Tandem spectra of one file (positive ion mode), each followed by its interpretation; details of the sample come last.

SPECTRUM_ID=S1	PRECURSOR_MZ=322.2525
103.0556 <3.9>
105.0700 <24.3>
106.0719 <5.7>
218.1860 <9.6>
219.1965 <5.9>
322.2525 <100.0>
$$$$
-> Best ion formula, uncertain: C23H32N+. This scan alone may not settle the call. (p = 0.73). Retention 227 s.
Peak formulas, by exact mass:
- 322.2525 = precursor
- 219.1965 = C15H25N+•
- 105.0700 = C8H9+

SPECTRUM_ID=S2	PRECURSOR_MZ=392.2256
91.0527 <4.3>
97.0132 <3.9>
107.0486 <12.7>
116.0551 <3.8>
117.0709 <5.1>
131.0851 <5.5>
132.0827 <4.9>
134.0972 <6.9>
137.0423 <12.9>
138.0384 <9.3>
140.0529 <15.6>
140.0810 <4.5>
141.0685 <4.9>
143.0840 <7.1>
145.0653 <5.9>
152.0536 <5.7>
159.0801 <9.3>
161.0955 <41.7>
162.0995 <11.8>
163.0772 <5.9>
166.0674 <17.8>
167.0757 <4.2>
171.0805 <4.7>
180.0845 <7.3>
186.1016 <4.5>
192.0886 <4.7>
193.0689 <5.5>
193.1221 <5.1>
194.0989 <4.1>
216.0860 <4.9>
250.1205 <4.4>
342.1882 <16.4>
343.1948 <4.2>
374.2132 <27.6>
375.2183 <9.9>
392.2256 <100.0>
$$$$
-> Best ion formula, uncertain: C22H34NO3S+. (p = 0.70). Retention 221 s.
Peak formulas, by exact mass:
- 392.2256 = precursor
- 374.2132 = C22H32NO2S+ (loss of H2O)
- 342.1882 = C21H28NOS+ (loss of CH6O2)
- 194.0989 = C11H16NS+
- 193.1221 = C12H17O2+
- 193.0689 = C11H13OS+
- 180.0845 = C10H14NS+
- 171.0805 = C12H11O+
- 167.0757 = C9H13NS+•
- 166.0674 = C9H12NS+
- 161.0955 = C11H13O+
- 159.0801 = C11H11O+
- 152.0536 = C8H10NS+
- 145.0653 = C10H9O+
- 140.0529 = C7H10NS+
- 137.0423 = C8H9S+
- 134.0972 = C9H12N+
- 131.0851 = C10H11+
- 107.0486 = C7H7O+

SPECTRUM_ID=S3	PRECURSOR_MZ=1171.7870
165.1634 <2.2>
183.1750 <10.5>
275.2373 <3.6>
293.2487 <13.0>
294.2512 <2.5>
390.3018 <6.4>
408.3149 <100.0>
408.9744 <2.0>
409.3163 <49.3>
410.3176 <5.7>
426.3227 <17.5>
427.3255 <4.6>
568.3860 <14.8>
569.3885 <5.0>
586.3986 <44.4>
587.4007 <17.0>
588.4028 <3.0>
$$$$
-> Best ion formula, uncertain: C62H111N2O18+. (p = 0.77). Retention 265 s.
Peak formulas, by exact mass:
- 426.3227 = C24H44NO5+
- 408.3149 = C27H40N2O+•
- 390.3018 = C24H40NO3+
- 293.2487 = C19H33O2+
- 183.1750 = C12H23O+

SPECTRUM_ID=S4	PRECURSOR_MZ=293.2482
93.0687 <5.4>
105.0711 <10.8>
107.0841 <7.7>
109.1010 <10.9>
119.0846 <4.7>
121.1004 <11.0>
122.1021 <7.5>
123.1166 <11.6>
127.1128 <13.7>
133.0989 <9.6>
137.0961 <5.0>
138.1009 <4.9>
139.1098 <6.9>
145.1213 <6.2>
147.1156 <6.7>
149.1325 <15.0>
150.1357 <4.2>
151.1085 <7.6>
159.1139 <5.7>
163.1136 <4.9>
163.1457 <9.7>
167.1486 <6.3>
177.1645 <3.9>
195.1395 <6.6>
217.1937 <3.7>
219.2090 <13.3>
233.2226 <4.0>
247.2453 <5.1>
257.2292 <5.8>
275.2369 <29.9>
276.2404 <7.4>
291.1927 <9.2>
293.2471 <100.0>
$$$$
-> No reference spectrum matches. Formula: undetermined. Mass differences fit H2O to 275.2369. By mass alone: 149.1325 C11H17+, 123.1166 C9H15+, 121.1004 C9H13+, 109.1010 C8H13+. Retention 287 s.

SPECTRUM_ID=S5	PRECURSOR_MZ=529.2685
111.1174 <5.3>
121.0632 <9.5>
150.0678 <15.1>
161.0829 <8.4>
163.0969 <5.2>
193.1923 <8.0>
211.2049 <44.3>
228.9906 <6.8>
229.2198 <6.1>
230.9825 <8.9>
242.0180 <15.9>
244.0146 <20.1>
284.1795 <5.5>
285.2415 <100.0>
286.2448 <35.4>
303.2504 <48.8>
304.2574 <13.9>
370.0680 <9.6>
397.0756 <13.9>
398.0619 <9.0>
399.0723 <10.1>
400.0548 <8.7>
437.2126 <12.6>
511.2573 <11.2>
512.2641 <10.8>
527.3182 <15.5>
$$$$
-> Likely the lipid SQMG 14:0 (C23H44O11S, [M+H]+). Retention 219 s.

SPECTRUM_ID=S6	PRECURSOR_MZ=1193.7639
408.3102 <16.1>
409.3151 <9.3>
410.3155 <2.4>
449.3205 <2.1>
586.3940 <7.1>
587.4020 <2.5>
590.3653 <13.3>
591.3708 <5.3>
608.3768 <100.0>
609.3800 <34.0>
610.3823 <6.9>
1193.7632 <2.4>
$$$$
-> Best ion formula, uncertain: C62H110N2NaO18+. Some main peaks are unassigned, so the spectrum may be mixed. Retention 262 s.

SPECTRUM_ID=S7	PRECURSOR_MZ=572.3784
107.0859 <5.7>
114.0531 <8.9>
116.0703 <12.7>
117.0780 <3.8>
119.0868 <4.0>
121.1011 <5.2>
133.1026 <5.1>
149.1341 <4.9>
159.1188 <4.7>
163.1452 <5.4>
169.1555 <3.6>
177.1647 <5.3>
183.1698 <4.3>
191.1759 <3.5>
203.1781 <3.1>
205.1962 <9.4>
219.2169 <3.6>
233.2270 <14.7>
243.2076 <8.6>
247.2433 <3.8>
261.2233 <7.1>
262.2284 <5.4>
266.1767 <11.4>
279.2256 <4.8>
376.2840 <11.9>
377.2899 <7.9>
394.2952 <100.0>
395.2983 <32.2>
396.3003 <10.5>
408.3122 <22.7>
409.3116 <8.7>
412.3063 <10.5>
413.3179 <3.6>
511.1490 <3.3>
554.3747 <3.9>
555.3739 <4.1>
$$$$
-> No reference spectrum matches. Formula: undetermined. By mass alone: 121.1011 C9H13+, 116.0703 C5H10NO2+, 107.0859 C8H11+. Retention 234 s.

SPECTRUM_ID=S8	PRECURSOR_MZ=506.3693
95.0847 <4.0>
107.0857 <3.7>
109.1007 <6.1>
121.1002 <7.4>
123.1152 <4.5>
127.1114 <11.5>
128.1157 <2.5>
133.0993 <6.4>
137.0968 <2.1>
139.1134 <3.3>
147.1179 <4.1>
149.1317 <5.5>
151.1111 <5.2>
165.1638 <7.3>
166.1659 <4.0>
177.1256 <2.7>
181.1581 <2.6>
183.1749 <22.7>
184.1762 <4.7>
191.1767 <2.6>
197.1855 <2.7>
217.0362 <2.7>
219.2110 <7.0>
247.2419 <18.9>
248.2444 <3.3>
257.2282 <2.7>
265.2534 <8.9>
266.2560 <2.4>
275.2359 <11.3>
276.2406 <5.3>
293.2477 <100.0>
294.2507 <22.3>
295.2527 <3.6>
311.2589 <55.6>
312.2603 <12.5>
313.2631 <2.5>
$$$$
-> Best ion formula, uncertain: C26H52NO8+. Retention 289 s.

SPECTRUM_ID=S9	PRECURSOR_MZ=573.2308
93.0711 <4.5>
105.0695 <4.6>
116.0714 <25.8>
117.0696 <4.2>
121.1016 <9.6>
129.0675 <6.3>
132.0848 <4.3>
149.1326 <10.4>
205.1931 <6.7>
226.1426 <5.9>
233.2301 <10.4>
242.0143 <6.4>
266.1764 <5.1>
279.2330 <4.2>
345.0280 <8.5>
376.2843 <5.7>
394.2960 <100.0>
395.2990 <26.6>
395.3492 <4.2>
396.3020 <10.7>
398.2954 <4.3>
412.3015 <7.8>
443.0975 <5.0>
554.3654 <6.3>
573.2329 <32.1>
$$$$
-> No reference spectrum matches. Formula: undetermined. By mass alone: 149.1326 C11H17+, 121.1016 C9H13+, 116.0714 C5H10NO2+. Retention 223 s.

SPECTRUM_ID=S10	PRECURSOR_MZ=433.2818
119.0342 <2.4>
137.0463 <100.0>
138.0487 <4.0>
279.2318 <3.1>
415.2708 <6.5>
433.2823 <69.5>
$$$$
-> Best ion formula, uncertain: C23H37N4O4+. (p = 0.61). Retention 218 s.
Peak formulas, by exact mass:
- 433.2823 = precursor
- 415.2708 = C23H35N4O3+ (loss of H2O)
- 137.0463 = C5H5N4O+

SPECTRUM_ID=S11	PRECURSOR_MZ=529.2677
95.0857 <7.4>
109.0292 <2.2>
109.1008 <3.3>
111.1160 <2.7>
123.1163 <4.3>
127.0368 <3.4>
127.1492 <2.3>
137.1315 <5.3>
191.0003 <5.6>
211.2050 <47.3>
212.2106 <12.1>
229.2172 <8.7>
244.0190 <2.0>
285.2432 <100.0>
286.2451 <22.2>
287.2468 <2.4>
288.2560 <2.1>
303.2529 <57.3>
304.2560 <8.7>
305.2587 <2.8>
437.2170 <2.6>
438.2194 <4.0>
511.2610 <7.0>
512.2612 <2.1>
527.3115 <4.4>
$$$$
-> A weak lead: SQMG 14:0, C23H44O11S, [M+H]+. (p = 0.64). Retention 223 s.
Peak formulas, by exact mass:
- 303.2529 = C17H35O4+
- 285.2432 = C17H33O3+
- 229.2172 = C14H29O2+
- 211.2050 = C14H27O+
- 191.0003 = C6H7O5S+
- 137.1315 = C10H17+
- 123.1163 = C9H15+
- 95.0857 = C7H11+

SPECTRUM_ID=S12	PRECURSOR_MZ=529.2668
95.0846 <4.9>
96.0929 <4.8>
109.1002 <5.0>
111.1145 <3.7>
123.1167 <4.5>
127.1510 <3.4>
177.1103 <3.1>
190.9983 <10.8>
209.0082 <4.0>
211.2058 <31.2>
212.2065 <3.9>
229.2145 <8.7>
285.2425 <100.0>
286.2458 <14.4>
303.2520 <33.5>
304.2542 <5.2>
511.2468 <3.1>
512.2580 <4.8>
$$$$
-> A weak lead: SQMG 14:0, C23H44O11S, [M+H]+. (p = 0.65). Retention 230 s.
Peak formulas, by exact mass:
- 303.2520 = C17H35O4+
- 285.2425 = C17H33O3+
- 229.2145 = C14H29O2+
- 211.2058 = C14H27O+
- 209.0082 = C9H5O6+
- 123.1167 = C9H15+
- 109.1002 = C8H13+
- 95.0846 = C7H11+

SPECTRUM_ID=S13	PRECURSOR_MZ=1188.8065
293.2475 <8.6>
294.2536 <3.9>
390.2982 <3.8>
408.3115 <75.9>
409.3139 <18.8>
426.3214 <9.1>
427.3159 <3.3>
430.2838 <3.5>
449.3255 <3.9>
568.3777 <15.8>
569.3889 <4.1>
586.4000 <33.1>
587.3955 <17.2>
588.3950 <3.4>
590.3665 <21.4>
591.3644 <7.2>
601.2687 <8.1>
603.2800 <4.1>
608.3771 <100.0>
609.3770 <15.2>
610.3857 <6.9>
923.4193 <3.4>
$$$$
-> Best ion formula, uncertain: C62H114N3O18+. Another ion of the same compound would help confirm this. Some main peaks are unassigned, so the spectrum may be mixed. Retention 276 s.

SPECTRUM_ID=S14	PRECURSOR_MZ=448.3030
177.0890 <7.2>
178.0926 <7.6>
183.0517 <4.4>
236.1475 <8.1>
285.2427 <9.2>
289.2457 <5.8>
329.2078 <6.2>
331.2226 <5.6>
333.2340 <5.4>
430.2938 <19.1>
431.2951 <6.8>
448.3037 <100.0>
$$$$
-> Likely formula C24H43NO5 ([M+Na]+, ion C24H43NNaO5+). Another ion of the same compound would help confirm this. (p = 0.87). Retention 257 s.
Peak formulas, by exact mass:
- 448.3037 = precursor
- 430.2938 = C24H41NNaO4+ (loss of H2O)
- 331.2226 = C19H32NaO3+
- 329.2078 = C19H30NaO3+
- 285.2427 = C17H33O3+
- 183.0517 = C8H9NO4+•
- 177.0890 = C9H14NaO2+

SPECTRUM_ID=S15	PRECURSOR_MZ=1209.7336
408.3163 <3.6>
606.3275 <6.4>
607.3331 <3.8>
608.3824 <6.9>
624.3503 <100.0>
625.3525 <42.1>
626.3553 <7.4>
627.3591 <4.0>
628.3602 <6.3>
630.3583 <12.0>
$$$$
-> Best ion formula, uncertain: C62H110KN2O18+. Another ion of the same compound would help confirm this. Some main peaks are unassigned, so the spectrum may be mixed. Retention 265 s.

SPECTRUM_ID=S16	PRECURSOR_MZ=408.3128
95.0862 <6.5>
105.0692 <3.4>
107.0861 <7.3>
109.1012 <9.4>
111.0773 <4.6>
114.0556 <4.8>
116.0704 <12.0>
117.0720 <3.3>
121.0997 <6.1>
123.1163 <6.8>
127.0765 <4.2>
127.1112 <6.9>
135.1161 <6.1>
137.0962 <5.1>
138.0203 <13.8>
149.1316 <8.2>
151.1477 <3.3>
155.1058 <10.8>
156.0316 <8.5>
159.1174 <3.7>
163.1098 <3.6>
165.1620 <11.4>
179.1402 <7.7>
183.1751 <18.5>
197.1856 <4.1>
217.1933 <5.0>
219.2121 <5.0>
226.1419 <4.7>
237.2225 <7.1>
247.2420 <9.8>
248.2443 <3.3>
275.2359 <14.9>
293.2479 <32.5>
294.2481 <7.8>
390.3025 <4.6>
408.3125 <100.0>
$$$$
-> Best ion formula, uncertain: C24H42NO4+. (p = 0.64). Retention 260 s.
Peak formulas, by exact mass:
- 408.3125 = precursor
- 390.3025 = C24H40NO3+ (loss of H2O)
- 293.2479 = C19H33O2+
- 275.2359 = C19H31O+
- 247.2420 = C18H31+
- 237.2225 = C16H29O+
- 219.2121 = C16H27+
- 183.1751 = C12H23O+
- 159.1174 = C12H15+
- 155.1058 = C9H15O2+
- 151.1477 = C11H19+
- 149.1316 = C11H17+
- 137.0962 = C9H13O+
- 135.1161 = C10H15+
- 127.1112 = C8H15O+
- 123.1163 = C9H15+
- 116.0704 = C5H10NO2+
- 114.0556 = C5H8NO2+
- 109.1012 = C8H13+
- 107.0861 = C8H11+
- 105.0692 = C8H9+
- 95.0862 = C7H11+

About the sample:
Source: Cyanobacteria
Mass spectrometer: maXis
Dataset: Cyanobacteria Plate 32 33 34
Keywords: cyanobacterial extracts
Repository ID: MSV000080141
